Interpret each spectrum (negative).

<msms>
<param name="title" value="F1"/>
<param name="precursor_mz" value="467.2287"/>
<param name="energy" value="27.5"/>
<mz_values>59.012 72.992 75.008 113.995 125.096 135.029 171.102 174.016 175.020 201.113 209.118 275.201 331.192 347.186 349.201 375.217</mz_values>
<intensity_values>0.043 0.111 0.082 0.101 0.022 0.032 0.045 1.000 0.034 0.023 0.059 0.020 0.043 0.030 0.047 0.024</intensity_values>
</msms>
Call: Ion formula probably C24H35O9-.

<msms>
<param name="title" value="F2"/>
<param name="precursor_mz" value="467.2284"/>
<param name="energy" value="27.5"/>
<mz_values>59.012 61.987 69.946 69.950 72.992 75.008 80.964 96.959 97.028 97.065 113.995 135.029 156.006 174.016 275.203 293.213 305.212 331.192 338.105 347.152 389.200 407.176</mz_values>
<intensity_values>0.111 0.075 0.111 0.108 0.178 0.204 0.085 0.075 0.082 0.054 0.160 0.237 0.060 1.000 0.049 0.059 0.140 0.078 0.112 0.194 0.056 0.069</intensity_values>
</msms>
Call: Ion formula probably C24H35O9-.

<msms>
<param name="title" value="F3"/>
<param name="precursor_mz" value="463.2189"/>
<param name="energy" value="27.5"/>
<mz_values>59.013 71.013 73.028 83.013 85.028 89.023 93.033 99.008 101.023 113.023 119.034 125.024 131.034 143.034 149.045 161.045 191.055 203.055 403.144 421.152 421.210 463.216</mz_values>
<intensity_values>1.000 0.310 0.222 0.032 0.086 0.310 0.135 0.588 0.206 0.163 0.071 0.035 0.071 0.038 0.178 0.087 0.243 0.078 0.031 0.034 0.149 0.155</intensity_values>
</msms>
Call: Ion formula probably C21H35O11-. The call may need more than this one scan.

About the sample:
Species named by the depositors: Artocarpus heterophyllus
Acquired on: Q Exactive
Title: Reference metabolome of Artocarpus heterophyllus, several tissues, redundant spectra removed
